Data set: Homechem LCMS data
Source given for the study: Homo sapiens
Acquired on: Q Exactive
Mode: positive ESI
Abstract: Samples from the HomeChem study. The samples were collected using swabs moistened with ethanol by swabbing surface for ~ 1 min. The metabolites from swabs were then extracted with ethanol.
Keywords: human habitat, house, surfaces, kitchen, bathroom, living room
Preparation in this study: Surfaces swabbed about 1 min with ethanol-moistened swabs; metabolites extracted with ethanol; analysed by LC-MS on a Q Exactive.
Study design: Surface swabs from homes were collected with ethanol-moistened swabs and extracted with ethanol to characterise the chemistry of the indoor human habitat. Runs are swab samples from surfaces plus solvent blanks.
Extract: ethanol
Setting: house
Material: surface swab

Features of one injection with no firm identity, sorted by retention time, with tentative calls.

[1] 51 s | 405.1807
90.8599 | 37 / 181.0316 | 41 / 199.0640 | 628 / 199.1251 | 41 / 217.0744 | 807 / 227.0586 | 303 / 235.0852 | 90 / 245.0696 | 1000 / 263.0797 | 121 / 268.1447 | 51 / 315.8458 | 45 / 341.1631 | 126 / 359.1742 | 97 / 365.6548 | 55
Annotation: Tentative formulas, best first: C15H35O8P2+ 0.18.

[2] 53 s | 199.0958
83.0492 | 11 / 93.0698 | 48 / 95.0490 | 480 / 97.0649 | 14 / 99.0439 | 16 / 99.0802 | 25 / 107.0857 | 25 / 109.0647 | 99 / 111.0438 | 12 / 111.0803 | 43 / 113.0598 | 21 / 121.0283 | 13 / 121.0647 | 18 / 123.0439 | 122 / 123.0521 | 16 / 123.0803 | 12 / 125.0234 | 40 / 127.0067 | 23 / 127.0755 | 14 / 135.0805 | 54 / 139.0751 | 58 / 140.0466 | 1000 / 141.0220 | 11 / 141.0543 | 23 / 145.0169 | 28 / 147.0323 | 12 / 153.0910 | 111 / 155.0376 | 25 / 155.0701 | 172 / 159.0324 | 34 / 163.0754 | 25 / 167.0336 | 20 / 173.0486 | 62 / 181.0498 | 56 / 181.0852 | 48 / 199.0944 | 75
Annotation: Ion formula probably C10H15O4+. A better scan would help confirm this. Confidence 0.81.
Peak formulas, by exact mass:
  m/z 93.0698 C7H9+
  m/z 95.0490 C6H7O+
  m/z 109.0647 C7H9O+ (loss of C3H6O3)
  m/z 111.0803 C7H11O+ (loss of C3H4O3)
  m/z 123.0439 C7H7O2+ (loss of C3H8O2)
  m/z 125.0234 C6H5O3+ (loss of C4H10O)
  m/z 135.0805 C9H11O+ (loss of CH2O2 + H2O)
  m/z 139.0751 C8H11O2+ (loss of C2H4O2)
  m/z 140.0466 C7H8O3+•
  m/z 153.0910 C9H13O2+ (loss of CH2O2)
  m/z 155.0701 C8H11O3+ (loss of C2H4O)
  m/z 181.0852 C10H13O3+ (loss of H2O)
  m/z 199.0944 C10H15O4+ (precursor)

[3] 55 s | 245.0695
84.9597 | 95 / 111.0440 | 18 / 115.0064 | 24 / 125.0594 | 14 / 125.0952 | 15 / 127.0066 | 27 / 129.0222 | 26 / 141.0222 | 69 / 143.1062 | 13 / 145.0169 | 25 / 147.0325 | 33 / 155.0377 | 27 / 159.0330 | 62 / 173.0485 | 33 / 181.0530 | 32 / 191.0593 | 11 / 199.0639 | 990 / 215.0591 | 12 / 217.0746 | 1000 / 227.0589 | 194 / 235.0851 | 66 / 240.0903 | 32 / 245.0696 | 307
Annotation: Reads as metal adduct ion. Confidence 0.85.

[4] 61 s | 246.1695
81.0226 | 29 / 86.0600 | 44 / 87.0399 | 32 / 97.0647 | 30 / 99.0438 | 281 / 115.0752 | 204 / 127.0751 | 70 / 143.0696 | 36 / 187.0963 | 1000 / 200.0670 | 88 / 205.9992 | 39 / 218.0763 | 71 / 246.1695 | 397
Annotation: C12H24NO4+; most likely C12H24NO4 as [M]+. No structure assigned. Likely class: Organonitrogen compounds. Confidence 0.90.
Peak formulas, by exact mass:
  m/z 86.0600 C4H8NO+
  m/z 99.0438 C5H7O2+
  m/z 115.0752 C6H11O2+
  m/z 127.0751 C7H11O2+
  m/z 187.0963 C9H15O4+ (loss of C3H9N)
  m/z 246.1695 C12H24NO4+ (precursor)

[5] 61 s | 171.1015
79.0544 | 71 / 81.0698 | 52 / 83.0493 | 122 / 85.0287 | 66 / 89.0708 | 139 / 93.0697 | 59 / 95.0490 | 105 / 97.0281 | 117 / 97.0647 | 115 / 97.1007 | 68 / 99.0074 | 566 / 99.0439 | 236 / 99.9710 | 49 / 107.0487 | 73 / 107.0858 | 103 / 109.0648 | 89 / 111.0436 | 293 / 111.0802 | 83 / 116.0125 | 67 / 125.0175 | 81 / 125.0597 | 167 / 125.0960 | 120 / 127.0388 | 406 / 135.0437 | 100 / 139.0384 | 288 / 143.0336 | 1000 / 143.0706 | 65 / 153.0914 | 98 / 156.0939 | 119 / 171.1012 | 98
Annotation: C9H15O3+; most likely C9H14O3 as [M+H]+. No structure assigned. Confidence 0.82.
Peak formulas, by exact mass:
  m/z 79.0544 C6H7+ (loss of C3H8O3)
  m/z 81.0698 C6H9+ (loss of C3H6O3)
  m/z 83.0493 C5H7O+ (loss of C4H8O2)
  m/z 85.0287 C4H5O2+ (loss of C5H10O)
  m/z 93.0697 C7H9+ (loss of C2H6O3)
  m/z 95.0490 C6H7O+ (loss of C3H8O2)
  m/z 97.0281 C5H5O2+ (loss of C4H10O)
  m/z 97.0647 C6H9O+ (loss of C3H6O2)
  m/z 97.1007 C7H13+ (loss of C2H2O3)
  m/z 99.0074 C4H3O3+ (loss of C5H12)
  m/z 99.0439 C5H7O2+ (loss of C4H8O)
  m/z 107.0487 C7H7O+ (loss of C2H8O2)
  m/z 107.0858 C8H11+ (loss of CH2O2 + H2O)
  m/z 109.0648 C7H9O+ (loss of C2H6O2)
  m/z 111.0436 C6H7O2+ (loss of C3H8O)
  m/z 111.0802 C7H11O+ (loss of C2H4O2)
  m/z 125.0597 C7H9O2+ (loss of C2H6O)
  m/z 125.0960 C8H13O+ (loss of CH2O2)
  m/z 127.0388 C6H7O3+ (loss of C3H8)
  m/z 143.0706 C7H11O3+ (loss of C2H4)
  m/z 153.0914 C9H13O2+ (loss of H2O)
  m/z 171.1012 C9H15O3+ (precursor)
Chance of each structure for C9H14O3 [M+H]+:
  0.16 4-hydroxybut-2-enyl 2-methylbut-2-enoate, CC=C(C)C(=O)OCC=CCO
  0.07 4-hydroxybut-2-enyl 3-methylbut-2-enoate, CC(C)=CC(=O)OCC=CCO
  0.04 2-(Diethoxymethyl)furan, CCOC(OCC)c1ccco1
  0.73 other

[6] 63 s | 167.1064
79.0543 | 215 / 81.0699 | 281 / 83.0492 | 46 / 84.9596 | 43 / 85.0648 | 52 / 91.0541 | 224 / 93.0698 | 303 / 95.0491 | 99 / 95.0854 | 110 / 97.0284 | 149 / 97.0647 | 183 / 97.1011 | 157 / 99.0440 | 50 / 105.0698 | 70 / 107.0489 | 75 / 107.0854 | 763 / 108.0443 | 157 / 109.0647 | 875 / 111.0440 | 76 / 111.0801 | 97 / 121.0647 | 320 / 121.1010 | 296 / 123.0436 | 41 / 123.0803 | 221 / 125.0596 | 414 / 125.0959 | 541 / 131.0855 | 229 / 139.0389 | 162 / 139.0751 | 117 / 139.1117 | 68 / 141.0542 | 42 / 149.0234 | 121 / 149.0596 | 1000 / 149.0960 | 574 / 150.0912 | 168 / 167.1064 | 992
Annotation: The ion is C10H15O2+. Confidence 1.00.
Peak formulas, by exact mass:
  m/z 79.0543 C6H7+ (loss of C4H8O2)
  m/z 81.0699 C6H9+ (loss of C4H6O2)
  m/z 83.0492 C5H7O+ (loss of C5H8O)
  m/z 85.0648 C5H9O+ (loss of C5H6O)
  m/z 91.0541 C7H7+ (loss of C3H8O2)
  m/z 93.0698 C7H9+ (loss of C3H6O2)
  m/z 95.0491 C6H7O+ (loss of C4H8O)
  m/z 95.0854 C7H11+ (loss of C3H4O2)
  m/z 97.0284 C5H5O2+ (loss of C5H10)
  m/z 97.0647 C6H9O+ (loss of C4H6O)
  m/z 97.1011 C7H13+ (loss of C3H2O2)
  m/z 99.0440 C5H7O2+ (loss of C5H8)
  m/z 105.0698 C8H9+ (loss of C2H6O2)
  m/z 107.0489 C7H7O+ (loss of C3H8O)
  m/z 107.0854 C8H11+ (loss of C2H4O2)
  m/z 109.0647 C7H9O+ (loss of C3H6O)
  m/z 111.0440 C6H7O2+ (loss of C4H8)
  m/z 111.0801 C7H11O+ (loss of C3H4O)
  m/z 121.0647 C8H9O+ (loss of C2H6O)
  m/z 121.1010 C9H13+ (loss of CH2O2)
  m/z 123.0436 C7H7O2+ (loss of C3H8)
  m/z 123.0803 C8H11O+ (loss of C2H4O)
  m/z 125.0596 C7H9O2+ (loss of C3H6)
  m/z 125.0959 C8H13O+ (loss of C2H2O)
  m/z 131.0855 C10H11+ (loss of 2 H2O)
  m/z 139.0751 C8H11O2+ (loss of C2H4)
  m/z 139.1117 C9H15O+ (loss of CO)
  m/z 149.0960 C10H13O+ (loss of H2O)
  m/z 167.1064 C10H15O2+ (precursor)

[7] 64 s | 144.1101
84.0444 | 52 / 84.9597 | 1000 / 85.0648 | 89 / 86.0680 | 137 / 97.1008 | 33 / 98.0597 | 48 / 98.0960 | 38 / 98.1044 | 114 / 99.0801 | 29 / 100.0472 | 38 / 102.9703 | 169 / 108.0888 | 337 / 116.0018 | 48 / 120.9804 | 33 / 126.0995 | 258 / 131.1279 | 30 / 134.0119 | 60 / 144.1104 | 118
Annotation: The ion is C8H15O2+. The selected precursor is its M+1 isotope peak.

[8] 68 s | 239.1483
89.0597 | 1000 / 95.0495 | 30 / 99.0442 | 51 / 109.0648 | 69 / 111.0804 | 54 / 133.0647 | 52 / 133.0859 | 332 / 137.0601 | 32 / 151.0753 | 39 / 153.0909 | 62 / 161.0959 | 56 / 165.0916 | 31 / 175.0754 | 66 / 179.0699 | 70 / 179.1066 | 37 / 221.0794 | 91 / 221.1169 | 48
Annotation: Tentatively pentaethylene glycol, OCCOCCOCCOCCOCCO (C10H22O6, [M+H]+). Confidence 0.52.
Peak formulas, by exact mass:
  m/z 89.0597 C4H9O2+
  m/z 99.0442 C5H7O2+
  m/z 109.0648 C7H9O+
  m/z 111.0804 C7H11O+
  m/z 133.0859 C6H13O3+
  m/z 153.0909 C9H13O2+ (loss of CH10O4)
Chance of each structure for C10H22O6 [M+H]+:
  0.52 pentaethylene glycol, OCCOCCOCCOCCOCCO
  0.48 other

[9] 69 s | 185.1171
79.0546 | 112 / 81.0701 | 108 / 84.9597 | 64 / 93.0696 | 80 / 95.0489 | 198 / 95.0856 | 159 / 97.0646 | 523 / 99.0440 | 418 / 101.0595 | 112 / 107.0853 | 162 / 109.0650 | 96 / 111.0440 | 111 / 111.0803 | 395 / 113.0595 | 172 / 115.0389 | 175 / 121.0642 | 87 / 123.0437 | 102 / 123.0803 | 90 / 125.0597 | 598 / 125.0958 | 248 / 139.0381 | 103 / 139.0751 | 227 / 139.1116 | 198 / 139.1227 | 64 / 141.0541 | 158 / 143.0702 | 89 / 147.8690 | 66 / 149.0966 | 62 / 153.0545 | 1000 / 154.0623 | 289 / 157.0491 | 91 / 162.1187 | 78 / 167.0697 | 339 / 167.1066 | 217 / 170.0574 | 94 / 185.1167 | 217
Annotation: C10H17O3+; most likely C10H16O3 as [M+H]+. No structure assigned. Confidence 0.86.
Peak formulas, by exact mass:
  m/z 79.0546 C6H7+
  m/z 81.0701 C6H9+
  m/z 93.0696 C7H9+ (loss of C3H8O3)
  m/z 95.0489 C6H7O+ (loss of C4H10O2)
  m/z 95.0856 C7H11+ (loss of C3H6O3)
  m/z 97.0646 C6H9O+ (loss of C4H8O2)
  m/z 99.0440 C5H7O2+ (loss of C5H10O)
  m/z 101.0595 C5H9O2+ (loss of C5H8O)
  m/z 107.0853 C8H11+ (loss of C2H6O3)
  m/z 109.0650 C7H9O+ (loss of C3H8O2)
  m/z 111.0440 C6H7O2+ (loss of C4H10O)
  m/z 111.0803 C7H11O+ (loss of C3H6O2)
  m/z 113.0595 C6H9O2+ (loss of C4H8O)
  m/z 115.0389 C5H7O3+ (loss of C5H10)
  m/z 121.0642 C8H9O+ (loss of C2H8O2)
  m/z 123.0437 C7H7O2+ (loss of C3H10O)
  m/z 123.0803 C8H11O+ (loss of C2H6O2)
  m/z 125.0597 C7H9O2+ (loss of C3H8O)
  m/z 125.0958 C8H13O+ (loss of C2H4O2)
  m/z 139.0751 C8H11O2+ (loss of C2H6O)
  m/z 139.1116 C9H15O+ (loss of CH2O2)
  m/z 141.0541 C7H9O3+ (loss of C3H8)
  m/z 143.0702 C7H11O3+ (loss of C3H6)
  m/z 149.0966 C10H13O+ (loss of 2 H2O)
  m/z 167.1066 C10H15O2+ (loss of H2O)
  m/z 185.1167 C10H17O3+ (precursor)

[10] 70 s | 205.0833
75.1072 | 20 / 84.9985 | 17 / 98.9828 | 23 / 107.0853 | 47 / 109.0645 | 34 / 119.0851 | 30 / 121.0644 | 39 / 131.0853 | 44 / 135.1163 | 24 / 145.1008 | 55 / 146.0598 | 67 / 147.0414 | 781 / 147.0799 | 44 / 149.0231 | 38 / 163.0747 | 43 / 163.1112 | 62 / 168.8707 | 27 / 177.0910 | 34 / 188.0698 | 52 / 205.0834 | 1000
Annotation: Ion formula probably C10H14NaO3+. Confidence 0.73.
Peak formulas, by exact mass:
  m/z 107.0853 C8H11+ (loss of C2H3NaO3)
  m/z 109.0645 C7H9O+ (loss of C3H5NaO2)
  m/z 121.0644 C8H9O+ (loss of C2H5NaO2)
  m/z 131.0853 C10H11+ (loss of H3NaO3)
  m/z 147.0414 C7H8NaO2+ (loss of C3H6O)
  m/z 147.0799 C10H11O+ (loss of H3NaO2)
  m/z 163.0747 C10H11O2+ (loss of H3NaO)
  m/z 205.0834 C10H14NaO3+ (precursor)
Chance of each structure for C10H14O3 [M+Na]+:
  0.09 2,2,6-trimethyl-7,7a-dihydro-3aH-1,3-benzodioxol-4-one, CC1=CC(=O)C2OC(C)(C)OC2C1
  0.07 2,2-dimethyl-4,4a,8,8a-tetrahydro-1,3-benzodioxin-5-one, CC1(C)OCC2C(=O)C=CCC2O1
  0.06 5-[(4S)-2,2-dimethyl-1,3-dioxolan-4-yl]penta-2,4-dienal, CC1(C)OCC(C=CC=CC=O)O1
  0.04 2,2,3a-trimethyl-4,7a-dihydro-1,3-benzodioxol-5-one, CC1(C)OC2C=CC(=O)CC2(C)O1
  0.03 2,2,7a-trimethyl-3a,4-dihydro-1,3-benzodioxol-5-one, CC1(C)OC2CC(=O)C=CC2(C)O1
  0.71 other

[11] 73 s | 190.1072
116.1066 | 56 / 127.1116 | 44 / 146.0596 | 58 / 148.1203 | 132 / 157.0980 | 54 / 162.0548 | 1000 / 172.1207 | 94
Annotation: Ion formula probably C8H16NO4+. A better scan would help confirm this.

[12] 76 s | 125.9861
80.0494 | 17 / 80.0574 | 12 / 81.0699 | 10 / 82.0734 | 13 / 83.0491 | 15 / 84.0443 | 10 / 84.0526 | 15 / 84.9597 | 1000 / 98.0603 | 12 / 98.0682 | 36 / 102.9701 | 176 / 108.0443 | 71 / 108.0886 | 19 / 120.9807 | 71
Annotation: Likely calcium adduct ion: CaC3H4NO2+. Confidence 0.65.

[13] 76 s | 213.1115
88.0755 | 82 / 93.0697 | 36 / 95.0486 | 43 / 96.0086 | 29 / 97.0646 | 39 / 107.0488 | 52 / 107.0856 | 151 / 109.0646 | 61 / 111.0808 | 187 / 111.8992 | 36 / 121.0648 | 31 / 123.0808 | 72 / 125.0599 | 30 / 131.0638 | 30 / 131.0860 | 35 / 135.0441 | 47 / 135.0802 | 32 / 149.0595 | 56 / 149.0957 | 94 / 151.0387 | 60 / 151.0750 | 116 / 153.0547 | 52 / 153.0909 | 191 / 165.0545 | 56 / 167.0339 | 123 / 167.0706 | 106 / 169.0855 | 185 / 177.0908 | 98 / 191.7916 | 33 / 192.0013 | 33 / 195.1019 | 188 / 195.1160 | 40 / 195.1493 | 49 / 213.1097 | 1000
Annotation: Neutral losses: H2O to 195.1019, 2 H2O to 177.0908, C2H6O to 167.0706, C2H4O2 to 153.0909. Fragments with one fitting formula: 167.0706 C9H11O3+, 153.0547 C8H9O3+, 149.0957 C10H13O+, 135.0802 C9H11O+, 125.0599 C7H9O2+, 123.0808 C8H11O+, 121.0648 C8H9O+, 111.0808 C7H11O+, 109.0646 C7H9O+, 107.0856 C8H11+, 107.0488 C7H7O+, 97.0646 C6H9O+, 93.0697 C7H9+, 88.0755 C4H10NO+.

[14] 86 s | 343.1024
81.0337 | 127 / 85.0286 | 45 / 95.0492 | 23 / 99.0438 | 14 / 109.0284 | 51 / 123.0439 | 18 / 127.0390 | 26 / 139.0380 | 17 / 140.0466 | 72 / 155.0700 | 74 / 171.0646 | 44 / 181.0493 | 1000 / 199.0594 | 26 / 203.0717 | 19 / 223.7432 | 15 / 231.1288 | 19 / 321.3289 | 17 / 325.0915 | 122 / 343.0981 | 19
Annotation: [M+H-H2O]+ of C15H20O10; a weak lead is COc1cc(C(=O)OCC2OC(O)C(O)C(O)C2O)cc(OC)c1O or something close to it. Likely class: Tannins. Confidence 0.59.
Peak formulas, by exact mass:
  m/z 81.0337 C5H5O+
  m/z 85.0286 C4H5O2+
  m/z 109.0284 C6H5O2+
  m/z 155.0700 C8H11O3+
  m/z 171.0646 C8H11O4+
  m/z 181.0493 C9H9O4+
  m/z 325.0915 C15H17O8+ (loss of H2O)
  m/z 343.0981 C15H19O9+ (precursor)
Chance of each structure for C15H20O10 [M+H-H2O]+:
  0.59 COc1cc(C(=O)OCC2OC(O)C(O)C(O)C2O)cc(OC)c1O
  0.05 Benzoic acid + 1O, 2MeO, O-Hex, COc1cc(C(=O)OC2OC(CO)C(O)C(O)C2O)cc(OC)c1O
  0.36 other

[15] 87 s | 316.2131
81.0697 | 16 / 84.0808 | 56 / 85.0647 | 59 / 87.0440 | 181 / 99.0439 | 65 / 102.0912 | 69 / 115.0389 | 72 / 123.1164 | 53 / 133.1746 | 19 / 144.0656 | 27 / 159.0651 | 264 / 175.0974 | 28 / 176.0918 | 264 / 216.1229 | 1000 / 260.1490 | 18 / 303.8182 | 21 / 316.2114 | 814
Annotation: Tentatively COC(=O)CCC(=O)OCCN1C(C)(C)CC(O)CC1(C)C (C16H29NO5, [M+H]+). Confidence 0.65.
Peak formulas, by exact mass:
  m/z 84.0808 C5H10N+
  m/z 85.0647 C5H9O+
  m/z 87.0440 C4H7O2+
  m/z 99.0439 C5H7O2+
  m/z 102.0912 C5H12NO+
  m/z 115.0389 C5H7O3+
  m/z 123.1164 C9H15+
  m/z 159.0651 C7H11O4+
  m/z 176.0918 C7H14NO4+
  m/z 216.1229 C10H18NO4+
  m/z 316.2114 C16H30NO5+ (precursor)
Chance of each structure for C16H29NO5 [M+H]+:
  0.65 COC(=O)CCC(=O)OCCN1C(C)(C)CC(O)CC1(C)C
  0.06 C=C(CC(=O)OC)OOCCN1C(C)(C)CC(O)CC1(C)C
  0.03 COC(=O)CCC(=O)OCCN1C(C)(C)CCC(O)C1(C)C
  0.26 other

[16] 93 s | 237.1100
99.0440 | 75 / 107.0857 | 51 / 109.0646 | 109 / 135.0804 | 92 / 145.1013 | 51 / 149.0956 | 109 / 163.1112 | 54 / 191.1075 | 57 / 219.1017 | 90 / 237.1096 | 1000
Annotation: Ion formula probably C11H18NaO4+. This ion alone may not settle the call. Confidence 0.66.
Peak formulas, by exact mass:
  m/z 99.0440 C5H7O2+
  m/z 107.0857 C8H11+
  m/z 109.0646 C7H9O+
  m/z 135.0804 C9H11O+
  m/z 145.1013 C11H13+ (loss of H5NaO4)
  m/z 149.0956 C10H13O+ (loss of CH5NaO3)
  m/z 163.1112 C11H15O+ (loss of H3NaO3)
  m/z 237.1096 C11H18NaO4+ (precursor)
